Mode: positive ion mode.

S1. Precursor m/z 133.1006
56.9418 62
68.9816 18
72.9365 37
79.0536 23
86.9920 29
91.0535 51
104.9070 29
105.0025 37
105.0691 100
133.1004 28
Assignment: Tentative composition C10H13+. Some main peaks are unassigned, so the spectrum may be mixed. RT 18.7 min.

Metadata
Source: Homo sapiens
MS platform: Orbitrap Fusion Lumos
Study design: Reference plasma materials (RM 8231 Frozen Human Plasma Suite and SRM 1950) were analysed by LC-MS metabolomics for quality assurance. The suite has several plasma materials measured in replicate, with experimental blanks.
Group: suite 2 material C
Extract: cold ethanol protein precipitation
Method: C18 HSS T3, positive mode
Material: plasma (NIST RM 8231 suite)
Data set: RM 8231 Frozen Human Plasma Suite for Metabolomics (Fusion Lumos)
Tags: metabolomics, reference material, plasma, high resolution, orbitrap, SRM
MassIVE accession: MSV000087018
